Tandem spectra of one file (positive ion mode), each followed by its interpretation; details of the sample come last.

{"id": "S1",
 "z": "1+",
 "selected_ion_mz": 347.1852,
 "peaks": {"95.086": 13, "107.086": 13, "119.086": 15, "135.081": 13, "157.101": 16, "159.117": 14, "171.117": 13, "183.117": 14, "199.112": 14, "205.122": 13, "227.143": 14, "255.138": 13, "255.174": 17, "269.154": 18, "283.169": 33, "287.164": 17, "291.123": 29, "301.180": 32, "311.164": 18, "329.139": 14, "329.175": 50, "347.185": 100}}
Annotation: The ion is C20H27O5+. Confidence 1.00. Eluted at 479 s.
Fragment ions: m/z 347.185 C20H27O5+ precursor; m/z 301.180 C19H25O3+ (loss of CH2O2); m/z 291.123 C16H19O5+ (loss of C4H8); m/z 287.164 C18H23O3+ (loss of C2H4O2); m/z 283.169 C19H23O2+ (loss of CH2O2 + H2O); m/z 269.154 C18H21O2+ (loss of C2H6O3); m/z 255.174 C18H23O+ (loss of C2H4O4); m/z 227.143 C16H19O+ (loss of C4H8O4); m/z 199.112 C14H15O+ (loss of C6H12O4); m/z 183.117 C14H15+ (loss of C6H12O5); m/z 171.117 C13H15+ (loss of C7H12O5); m/z 159.117 C12H15+ (loss of C8H12O5); m/z 157.101 C12H13+ (loss of C8H14O5); m/z 135.081 C9H11O+; m/z 119.086 C9H11+; m/z 107.086 C8H11+; m/z 95.086 C7H11+

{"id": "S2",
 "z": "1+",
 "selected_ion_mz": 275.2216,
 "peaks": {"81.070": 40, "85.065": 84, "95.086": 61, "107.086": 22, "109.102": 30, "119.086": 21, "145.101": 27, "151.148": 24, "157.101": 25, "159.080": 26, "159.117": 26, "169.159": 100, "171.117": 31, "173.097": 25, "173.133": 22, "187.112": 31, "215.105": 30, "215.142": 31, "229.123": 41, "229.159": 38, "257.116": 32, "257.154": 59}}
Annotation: Ion C15H31O4+, likely [M+H]+ of C15H30O4; structure open. This scan alone may not settle the call. Confidence 0.83. Eluted at 508 s.
Fragment ions: m/z 173.133 C13H17+ (loss of C2H14O4); m/z 169.159 C11H21O+ (loss of C4H10O3); m/z 159.117 C12H15+ (loss of C3H16O4); m/z 151.148 C11H19+ (loss of C4H12O4); m/z 145.101 C11H13+ (loss of C4H18O4); m/z 119.086 C9H11+ (loss of C6H20O4); m/z 109.102 C8H13+ (loss of C7H18O4); m/z 107.086 C8H11+ (loss of C7H20O4); m/z 95.086 C7H11+ (loss of C8H20O4); m/z 85.065 C5H9O+ (loss of C10H22O3); m/z 81.070 C6H9+ (loss of C9H22O4)

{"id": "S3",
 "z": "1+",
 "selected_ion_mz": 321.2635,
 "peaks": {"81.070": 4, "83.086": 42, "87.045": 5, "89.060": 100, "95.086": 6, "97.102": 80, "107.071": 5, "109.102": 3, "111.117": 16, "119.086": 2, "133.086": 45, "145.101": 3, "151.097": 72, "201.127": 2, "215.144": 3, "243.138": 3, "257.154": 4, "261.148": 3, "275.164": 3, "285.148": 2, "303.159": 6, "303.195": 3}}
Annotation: Ion C17H37O5+, likely [M+H]+ of C17H36O5; structure open. Class: Organooxygen compounds. Confidence 0.97. Eluted at 502 s.
Fragment ions: m/z 151.097 C6H15O4+ (loss of C11H22O); m/z 111.117 C8H15+; m/z 107.071 C4H11O3+; m/z 97.102 C7H13+; m/z 95.086 C7H11+; m/z 87.045 C4H7O2+; m/z 83.086 C6H11+; m/z 81.070 C6H9+
Structure candidates for C17H36O5 [M+H]+, most likely first: 11-[2-[2-(2-hydroxyethoxy)ethoxy]ethoxy]undecan-1-ol, OCCCCCCCCCCCOCCOCCOCCO 0.06; 1-[2-[2-(2-hydroxyethoxy)ethoxy]ethoxy]undecan-2-ol, CCCCCCCCCC(O)COCCOCCOCCO 0.05; none of these 0.89

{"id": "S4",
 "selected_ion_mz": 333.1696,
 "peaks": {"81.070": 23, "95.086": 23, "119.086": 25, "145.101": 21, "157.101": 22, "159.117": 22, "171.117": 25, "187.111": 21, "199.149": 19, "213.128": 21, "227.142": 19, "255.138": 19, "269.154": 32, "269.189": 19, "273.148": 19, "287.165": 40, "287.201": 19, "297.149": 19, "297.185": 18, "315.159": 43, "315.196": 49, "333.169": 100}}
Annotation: The ion is C19H25O5+. Confidence 1.00. Eluted at 499 s.
Fragment ions: m/z 333.169 C19H25O5+ precursor; m/z 315.159 C19H23O4+ (loss of H2O); m/z 297.149 C19H21O3+ (loss of 2 H2O); m/z 287.165 C18H23O3+ (loss of CH2O2); m/z 269.154 C18H21O2+ (loss of CH2O2 + H2O); m/z 255.138 C17H19O2+ (loss of C2H6O3); m/z 213.128 C15H17O+ (loss of C4H8O4); m/z 199.149 C15H19+ (loss of C4H6O5); m/z 187.111 C13H15O+ (loss of C6H10O4); m/z 171.117 C13H15+ (loss of C6H10O5); m/z 159.117 C12H15+ (loss of C7H10O5); m/z 157.101 C12H13+ (loss of C7H12O5); m/z 145.101 C11H13+ (loss of C8H12O5); m/z 119.086 C9H11+; m/z 95.086 C7H11+; m/z 81.070 C6H9+

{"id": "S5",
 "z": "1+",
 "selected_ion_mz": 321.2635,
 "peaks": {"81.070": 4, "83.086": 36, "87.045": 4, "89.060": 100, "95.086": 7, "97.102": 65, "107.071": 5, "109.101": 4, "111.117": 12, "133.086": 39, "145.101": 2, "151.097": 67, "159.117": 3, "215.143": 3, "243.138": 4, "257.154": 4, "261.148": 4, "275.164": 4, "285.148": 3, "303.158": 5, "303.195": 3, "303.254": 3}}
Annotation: Ion C17H37O5+, likely [M+H]+ of C17H36O5; structure open. Class: Organooxygen compounds. Confidence 0.97. Eluted at 492 s.
Fragment ions: m/z 151.097 C6H15O4+ (loss of C11H22O); m/z 111.117 C8H15+; m/z 109.101 C8H13+; m/z 107.071 C4H11O3+; m/z 97.102 C7H13+; m/z 95.086 C7H11+; m/z 87.045 C4H7O2+; m/z 83.086 C6H11+; m/z 81.070 C6H9+
Structure candidates for C17H36O5 [M+H]+, most likely first: 11-[2-[2-(2-hydroxyethoxy)ethoxy]ethoxy]undecan-1-ol, OCCCCCCCCCCCOCCOCCOCCO 0.06; 1-[2-[2-(2-hydroxyethoxy)ethoxy]ethoxy]undecan-2-ol, CCCCCCCCCC(O)COCCOCCOCCO 0.05; none of these 0.89

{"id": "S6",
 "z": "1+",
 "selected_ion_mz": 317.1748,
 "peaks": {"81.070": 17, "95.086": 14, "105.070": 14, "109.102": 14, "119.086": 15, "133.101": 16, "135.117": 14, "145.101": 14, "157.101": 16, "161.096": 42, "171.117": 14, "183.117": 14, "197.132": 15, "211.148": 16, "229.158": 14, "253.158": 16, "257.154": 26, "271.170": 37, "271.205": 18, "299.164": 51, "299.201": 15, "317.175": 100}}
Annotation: Ion C19H25O4+, likely [M+H]+ of C19H24O4; structure open. Confidence 0.74. Eluted at 499 s.
Fragment ions: m/z 317.175 C19H25O4+ precursor; m/z 299.164 C19H23O3+ (loss of H2O); m/z 271.170 C18H23O2+ (loss of CH2O2); m/z 257.154 C17H21O2+ (loss of C2H4O2); m/z 211.148 C16H19+ (loss of C3H6O4); m/z 197.132 C15H17+ (loss of C4H8O4); m/z 183.117 C14H15+ (loss of C5H10O4); m/z 171.117 C13H15+ (loss of C6H10O4); m/z 161.096 C11H13O+ (loss of C8H12O3); m/z 157.101 C12H13+ (loss of C7H12O4); m/z 145.101 C11H13+ (loss of C8H12O4); m/z 135.117 C10H15+ (loss of C9H10O4); m/z 133.101 C10H13+ (loss of C9H12O4); m/z 119.086 C9H11+ (loss of C10H14O4); m/z 109.102 C8H13+; m/z 105.070 C8H9+; m/z 95.086 C7H11+; m/z 81.070 C6H9+

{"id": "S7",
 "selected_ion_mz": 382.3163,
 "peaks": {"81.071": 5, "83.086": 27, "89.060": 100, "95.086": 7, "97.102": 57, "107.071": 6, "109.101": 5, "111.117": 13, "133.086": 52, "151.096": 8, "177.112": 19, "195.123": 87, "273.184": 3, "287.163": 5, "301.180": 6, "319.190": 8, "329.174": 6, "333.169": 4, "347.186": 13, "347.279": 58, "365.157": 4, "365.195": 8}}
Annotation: Ion C19H44NO6+, likely [M+NH4]+ of C19H40O6; structure open. Confidence 0.98. Eluted at 509 s.
Fragment ions: m/z 347.279 C19H39O5+ (loss of H2O + NH3); m/z 195.123 C8H19O5+ (loss of C11H25NO); m/z 177.112 C8H17O4+; m/z 151.096 C6H15O4+; m/z 133.086 C6H13O3+; m/z 111.117 C8H15+; m/z 109.101 C8H13+; m/z 107.071 C4H11O3+; m/z 97.102 C7H13+; m/z 95.086 C7H11+; m/z 89.060 C4H9O2+; m/z 83.086 C6H11+; m/z 81.071 C6H9+
Structure candidates for C19H40O6 [M+NH4]+, most likely first: CCCCCCCCCC(O)COCCOCCOCCOCCO 0.14; OCCCCCCCCCCCOCCOCCOCCOCCO (in silico) 0.04; none of these 0.82

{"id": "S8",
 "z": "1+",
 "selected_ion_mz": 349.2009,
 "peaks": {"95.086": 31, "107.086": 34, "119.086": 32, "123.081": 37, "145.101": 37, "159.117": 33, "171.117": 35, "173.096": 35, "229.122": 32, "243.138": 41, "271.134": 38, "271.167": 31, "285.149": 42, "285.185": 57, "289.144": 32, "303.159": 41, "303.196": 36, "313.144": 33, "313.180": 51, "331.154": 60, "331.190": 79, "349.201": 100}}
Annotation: Ion C20H29O5+, likely [M+H]+ of C20H28O5; structure open. Confidence 0.85. Eluted at 473 s.
Fragment ions: m/z 349.201 C20H29O5+ precursor; m/z 313.180 C20H25O3+ (loss of 2 H2O); m/z 303.196 C19H27O3+ (loss of CH2O2); m/z 303.159 C18H23O4+ (loss of C2H6O); m/z 289.144 C17H21O4+ (loss of C3H8O); m/z 285.149 C18H21O3+ (loss of C2H8O2); m/z 271.134 C17H19O3+ (loss of C3H10O2); m/z 243.138 C16H19O2+ (loss of C4H10O3); m/z 173.096 C12H13O+ (loss of C8H16O4); m/z 171.117 C13H15+ (loss of C7H14O5); m/z 159.117 C12H15+ (loss of C8H14O5); m/z 145.101 C11H13+; m/z 123.081 C8H11O+; m/z 119.086 C9H11+; m/z 107.086 C8H11+; m/z 95.086 C7H11+

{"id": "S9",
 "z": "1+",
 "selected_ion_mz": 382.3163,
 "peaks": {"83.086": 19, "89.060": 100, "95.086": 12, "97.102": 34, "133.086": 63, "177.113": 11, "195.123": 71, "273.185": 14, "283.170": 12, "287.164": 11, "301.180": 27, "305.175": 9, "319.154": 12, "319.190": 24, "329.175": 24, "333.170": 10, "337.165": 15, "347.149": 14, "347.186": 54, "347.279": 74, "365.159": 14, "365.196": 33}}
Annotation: Low-mass fragments fit 133.086 C6H13O3+, 97.102 C7H13+, 95.086 C7H11+, 89.060 C4H9O2+, 83.086 C6H11+. Commonly read as 133.086 (polyethylene glycol unit), 89.060 (polyethylene glycol unit), though other structures fit. Eluted at 485 s.

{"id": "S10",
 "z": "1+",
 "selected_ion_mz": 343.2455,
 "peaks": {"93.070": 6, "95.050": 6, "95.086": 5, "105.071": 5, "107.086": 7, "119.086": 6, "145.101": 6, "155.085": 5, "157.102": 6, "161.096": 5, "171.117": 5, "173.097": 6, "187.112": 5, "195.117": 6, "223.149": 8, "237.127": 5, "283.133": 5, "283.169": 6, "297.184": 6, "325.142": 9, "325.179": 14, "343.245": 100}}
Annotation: The ion is C17H36NaO5+. Another ion of the same compound would help confirm this. Eluted at 503 s.

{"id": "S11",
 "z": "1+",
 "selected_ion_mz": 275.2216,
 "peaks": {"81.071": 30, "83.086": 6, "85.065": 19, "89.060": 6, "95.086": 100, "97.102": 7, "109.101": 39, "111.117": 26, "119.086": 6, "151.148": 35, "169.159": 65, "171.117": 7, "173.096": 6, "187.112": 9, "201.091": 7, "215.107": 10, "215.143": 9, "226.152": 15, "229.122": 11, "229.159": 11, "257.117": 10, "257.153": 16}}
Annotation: Ion C15H31O4+, likely [M+H]+ of C15H30O4; structure open. Confidence 0.80. Eluted at 502 s.
Fragment ions: m/z 169.159 C11H21O+ (loss of C4H10O3); m/z 151.148 C11H19+ (loss of C4H12O4); m/z 119.086 C9H11+ (loss of C6H20O4); m/z 111.117 C8H15+ (loss of C7H16O4); m/z 109.101 C8H13+ (loss of C7H18O4); m/z 97.102 C7H13+ (loss of C8H18O4); m/z 95.086 C7H11+ (loss of C8H20O4); m/z 85.065 C5H9O+ (loss of C10H22O3); m/z 83.086 C6H11+ (loss of C9H20O4); m/z 81.071 C6H9+ (loss of C9H22O4)

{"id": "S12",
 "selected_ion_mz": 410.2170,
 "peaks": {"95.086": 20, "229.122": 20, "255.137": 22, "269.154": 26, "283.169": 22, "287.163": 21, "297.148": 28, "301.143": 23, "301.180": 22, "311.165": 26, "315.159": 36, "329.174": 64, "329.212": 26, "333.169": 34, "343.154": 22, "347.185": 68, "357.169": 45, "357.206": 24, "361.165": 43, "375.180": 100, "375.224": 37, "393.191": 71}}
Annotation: Ion C21H32NO7+, likely [M+NH4]+ of C21H28O7; structure open. Confidence 0.97. Eluted at 477 s.
Fragment ions: m/z 393.191 C21H29O7+ (loss of NH3); m/z 361.165 C20H25O6+ (loss of CH7NO); m/z 347.185 C20H27O5+ (loss of CH5NO2); m/z 311.165 C20H23O3+ (loss of CH9NO4); m/z 283.169 C19H23O2+ (loss of C2H9NO5); m/z 269.154 C18H21O2+ (loss of C3H11NO5); m/z 229.122 C15H17O2+ (loss of C6H15NO5); m/z 95.086 C7H11+

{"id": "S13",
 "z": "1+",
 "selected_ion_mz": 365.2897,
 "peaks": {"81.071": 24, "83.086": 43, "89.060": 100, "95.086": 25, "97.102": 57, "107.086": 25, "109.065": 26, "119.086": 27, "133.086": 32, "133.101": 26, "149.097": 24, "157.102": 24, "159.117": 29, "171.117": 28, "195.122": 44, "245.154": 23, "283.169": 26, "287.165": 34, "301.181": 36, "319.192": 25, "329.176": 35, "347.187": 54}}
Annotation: Ion C19H41O6+, likely [M+H]+ of C19H40O6; structure open. Confidence 0.79. Eluted at 510 s.
Fragment ions: m/z 195.122 C8H19O5+ (loss of C11H22O); m/z 171.117 C13H15+ (loss of C6H26O6); m/z 159.117 C12H15+; m/z 157.102 C12H13+; m/z 149.097 C10H13O+; m/z 133.101 C10H13+; m/z 133.086 C6H13O3+; m/z 119.086 C9H11+; m/z 109.065 C7H9O+; m/z 107.086 C8H11+; m/z 97.102 C7H13+; m/z 95.086 C7H11+; m/z 89.060 C4H9O2+; m/z 83.086 C6H11+; m/z 81.071 C6H9+

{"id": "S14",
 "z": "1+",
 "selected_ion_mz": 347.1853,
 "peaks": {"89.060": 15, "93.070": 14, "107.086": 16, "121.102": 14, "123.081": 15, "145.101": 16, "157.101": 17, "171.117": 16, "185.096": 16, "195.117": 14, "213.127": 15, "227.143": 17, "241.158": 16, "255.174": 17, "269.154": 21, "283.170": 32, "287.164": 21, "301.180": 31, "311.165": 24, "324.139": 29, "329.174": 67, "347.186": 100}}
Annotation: The ion is C20H27O5+. Confidence 0.99. Eluted at 485 s.
Fragment ions: m/z 347.186 C20H27O5+ precursor; m/z 311.165 C20H23O3+ (loss of 2 H2O); m/z 301.180 C19H25O3+ (loss of CH2O2); m/z 287.164 C18H23O3+ (loss of C2H4O2); m/z 283.170 C19H23O2+ (loss of CH2O2 + H2O); m/z 269.154 C18H21O2+ (loss of C2H6O3); m/z 255.174 C18H23O+ (loss of C2H4O4); m/z 227.143 C16H19O+ (loss of C4H8O4); m/z 195.117 C15H15+ (loss of C5H12O5); m/z 185.096 C13H13O+ (loss of C7H14O4); m/z 171.117 C13H15+ (loss of C7H12O5); m/z 157.101 C12H13+ (loss of C8H14O5); m/z 145.101 C11H13+; m/z 123.081 C8H11O+; m/z 121.102 C9H13+; m/z 107.086 C8H11+; m/z 93.070 C7H9+

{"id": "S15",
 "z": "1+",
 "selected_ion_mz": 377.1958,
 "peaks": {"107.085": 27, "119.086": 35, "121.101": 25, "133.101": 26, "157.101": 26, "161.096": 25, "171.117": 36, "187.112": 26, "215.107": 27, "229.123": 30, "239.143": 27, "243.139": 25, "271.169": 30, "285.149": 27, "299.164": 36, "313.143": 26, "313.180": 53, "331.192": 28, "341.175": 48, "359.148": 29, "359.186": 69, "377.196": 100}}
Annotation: Ion C21H29O6+, likely [M+H]+ of C21H28O6; structure open. Confidence 0.86. Eluted at 471 s.
Fragment ions: m/z 377.196 C21H29O6+ precursor; m/z 359.186 C21H27O5+ (loss of H2O); m/z 331.192 C20H27O4+ (loss of CH2O2); m/z 285.149 C18H21O3+ (loss of C3H8O3); m/z 271.169 C18H23O2+ (loss of C3H6O4); m/z 243.139 C16H19O2+ (loss of C5H10O4); m/z 239.143 C17H19O+ (loss of C4H10O5); m/z 229.123 C15H17O2+ (loss of C6H12O4); m/z 215.107 C14H15O2+ (loss of C7H14O4); m/z 187.112 C13H15O+ (loss of C8H14O5); m/z 171.117 C13H15+; m/z 161.096 C11H13O+; m/z 157.101 C12H13+; m/z 133.101 C10H13+; m/z 121.101 C9H13+; m/z 119.086 C9H11+; m/z 107.085 C8H11+

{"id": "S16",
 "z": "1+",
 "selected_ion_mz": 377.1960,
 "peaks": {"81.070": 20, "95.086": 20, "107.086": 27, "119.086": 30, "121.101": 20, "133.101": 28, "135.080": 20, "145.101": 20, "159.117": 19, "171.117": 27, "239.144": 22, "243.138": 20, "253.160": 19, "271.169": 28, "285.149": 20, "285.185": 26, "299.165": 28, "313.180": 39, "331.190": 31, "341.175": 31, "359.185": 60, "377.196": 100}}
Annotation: Ion C21H29O6+, likely [M+H]+ of C21H28O6; structure open. Confidence 0.93. Eluted at 493 s.
Fragment ions: m/z 377.196 C21H29O6+ precursor; m/z 341.175 C21H25O4+ (loss of 2 H2O); m/z 313.180 C20H25O3+ (loss of CH2O2 + H2O); m/z 299.165 C19H23O3+ (loss of C2H6O3); m/z 285.149 C18H21O3+ (loss of C3H8O3); m/z 271.169 C18H23O2+ (loss of C3H6O4); m/z 253.160 C18H21O+ (loss of C3H8O5); m/z 243.138 C16H19O2+ (loss of C5H10O4); m/z 239.144 C17H19O+ (loss of C4H10O5); m/z 171.117 C13H15+; m/z 159.117 C12H15+; m/z 145.101 C11H13+; m/z 135.080 C9H11O+; m/z 133.101 C10H13+; m/z 121.101 C9H13+; m/z 119.086 C9H11+; m/z 107.086 C8H11+; m/z 95.086 C7H11+; m/z 81.070 C6H9+

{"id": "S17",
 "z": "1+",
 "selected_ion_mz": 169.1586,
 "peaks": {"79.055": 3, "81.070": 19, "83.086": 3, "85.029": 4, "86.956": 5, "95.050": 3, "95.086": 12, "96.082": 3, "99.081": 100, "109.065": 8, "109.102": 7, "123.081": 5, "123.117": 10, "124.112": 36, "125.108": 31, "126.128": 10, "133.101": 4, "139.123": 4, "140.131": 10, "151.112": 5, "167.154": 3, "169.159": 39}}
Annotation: Ion C11H21O+, likely [M+H]+ of C11H20O; structure open. Confidence 0.86. Eluted at 508 s.
Fragment ions: m/z 169.159 C11H21O+ precursor; m/z 123.117 C9H15+ (loss of C2H6O); m/z 109.102 C8H13+ (loss of C3H8O); m/z 99.081 C6H11O+ (loss of C5H10); m/z 95.086 C7H11+ (loss of C4H10O); m/z 81.070 C6H9+ (loss of C5H12O)

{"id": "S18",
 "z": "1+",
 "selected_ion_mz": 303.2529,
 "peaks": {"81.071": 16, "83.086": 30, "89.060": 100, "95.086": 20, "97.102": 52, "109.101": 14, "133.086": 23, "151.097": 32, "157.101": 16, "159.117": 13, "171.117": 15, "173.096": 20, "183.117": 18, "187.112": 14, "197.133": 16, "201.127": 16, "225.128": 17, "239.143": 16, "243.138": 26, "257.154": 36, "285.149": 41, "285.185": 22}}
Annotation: Ion C17H35O4+, likely [M+H]+ of C17H34O4; structure open. Eluted at 483 s.

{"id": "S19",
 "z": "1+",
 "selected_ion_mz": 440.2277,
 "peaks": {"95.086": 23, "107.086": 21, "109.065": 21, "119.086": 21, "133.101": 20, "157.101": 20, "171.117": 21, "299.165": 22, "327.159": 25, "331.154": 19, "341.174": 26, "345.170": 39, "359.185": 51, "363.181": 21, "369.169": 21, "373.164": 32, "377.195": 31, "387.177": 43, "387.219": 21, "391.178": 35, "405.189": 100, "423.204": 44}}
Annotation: Ion C22H34NO8+, likely [M+NH4]+ of C22H30O8; structure open. Confidence 0.97. Eluted at 474 s.
Fragment ions: m/z 423.204 C22H31O8+ (loss of NH3); m/z 391.178 C21H27O7+ (loss of CH7NO); m/z 363.181 C20H27O6+ (loss of C2H7NO2); m/z 359.185 C21H27O5+ (loss of CH7NO3); m/z 345.170 C20H25O5+ (loss of C2H9NO3); m/z 331.154 C19H23O5+ (loss of C3H11NO3); m/z 299.165 C19H23O3+ (loss of C3H11NO5); m/z 171.117 C13H15+; m/z 157.101 C12H13+; m/z 133.101 C10H13+; m/z 119.086 C9H11+; m/z 109.065 C7H9O+; m/z 107.086 C8H11+; m/z 95.086 C7H11+

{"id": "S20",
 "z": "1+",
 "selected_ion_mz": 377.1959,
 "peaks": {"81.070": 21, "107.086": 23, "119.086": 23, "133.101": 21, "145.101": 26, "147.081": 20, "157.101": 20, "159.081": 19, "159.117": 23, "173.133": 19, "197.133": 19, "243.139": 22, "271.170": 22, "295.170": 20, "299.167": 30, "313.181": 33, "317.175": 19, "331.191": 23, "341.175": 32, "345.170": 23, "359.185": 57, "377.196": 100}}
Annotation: Ion C21H29O6+, likely [M+H]+ of C21H28O6; structure open. Class: Prenol lipids. Confidence 0.91. Eluted at 500 s.
Fragment ions: m/z 377.196 C21H29O6+ precursor; m/z 345.170 C20H25O5+ (loss of CH4O); m/z 331.191 C20H27O4+ (loss of CH2O2); m/z 317.175 C19H25O4+ (loss of C2H4O2); m/z 313.181 C20H25O3+ (loss of CH2O2 + H2O); m/z 295.170 C20H23O2+ (loss of CH6O4); m/z 271.170 C18H23O2+ (loss of C3H6O4); m/z 243.139 C16H19O2+ (loss of C5H10O4); m/z 197.133 C15H17+ (loss of C6H12O6); m/z 173.133 C13H17+; m/z 159.117 C12H15+; m/z 159.081 C11H11O+; m/z 157.101 C12H13+; m/z 147.081 C10H11O+; m/z 145.101 C11H13+; m/z 133.101 C10H13+; m/z 119.086 C9H11+; m/z 107.086 C8H11+; m/z 81.070 C6H9+

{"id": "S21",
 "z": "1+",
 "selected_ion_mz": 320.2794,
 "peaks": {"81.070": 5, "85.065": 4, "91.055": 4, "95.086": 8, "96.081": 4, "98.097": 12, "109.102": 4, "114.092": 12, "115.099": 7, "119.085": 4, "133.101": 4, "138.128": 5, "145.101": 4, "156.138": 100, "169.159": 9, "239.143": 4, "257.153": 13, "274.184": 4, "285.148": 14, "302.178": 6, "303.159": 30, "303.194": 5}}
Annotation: Ion formula probably C17H38NO4+. Confidence 0.57. Eluted at 507 s.
Fragment ions: m/z 169.159 C11H21O+ (loss of C6H17NO3); m/z 156.138 C9H18NO+ (loss of C8H20O3); m/z 138.128 C9H16N+ (loss of C8H22O4); m/z 114.092 C6H12NO+; m/z 98.097 C6H12N+; m/z 95.086 C7H11+; m/z 91.055 C7H7+; m/z 81.070 C6H9+

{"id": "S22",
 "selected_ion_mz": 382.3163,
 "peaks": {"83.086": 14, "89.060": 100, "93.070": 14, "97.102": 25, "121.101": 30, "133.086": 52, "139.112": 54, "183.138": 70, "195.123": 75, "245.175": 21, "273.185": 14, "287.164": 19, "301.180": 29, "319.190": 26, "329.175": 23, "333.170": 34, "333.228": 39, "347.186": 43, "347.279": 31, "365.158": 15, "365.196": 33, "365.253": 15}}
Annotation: Ion formula probably C19H44NO6+. Confidence 0.57. Eluted at 491 s.
Fragment ions: m/z 195.123 C8H19O5+ (loss of C11H25NO); m/z 183.138 C11H19O2+ (loss of C8H25NO4); m/z 139.112 C9H15O+; m/z 133.086 C6H13O3+; m/z 121.101 C9H13+; m/z 97.102 C7H13+; m/z 93.070 C7H9+; m/z 89.060 C4H9O2+; m/z 83.086 C6H11+
Structure candidates for C19H40O6 [M+NH4]+, most likely first: 3,6,9,12,15-Pentaoxatetracosan-1-ol, CCCCCCCCCOCCOCCOCCOCCOCCO 0.17; none of these 0.83

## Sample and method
Source given for the study: environmental samples
Mass spectrometer: Q Exactive
Study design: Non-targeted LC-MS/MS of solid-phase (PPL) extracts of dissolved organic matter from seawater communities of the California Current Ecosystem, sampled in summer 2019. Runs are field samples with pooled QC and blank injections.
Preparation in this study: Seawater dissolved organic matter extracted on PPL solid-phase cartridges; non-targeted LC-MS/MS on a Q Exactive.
Extract: PPL solid-phase extraction
Material: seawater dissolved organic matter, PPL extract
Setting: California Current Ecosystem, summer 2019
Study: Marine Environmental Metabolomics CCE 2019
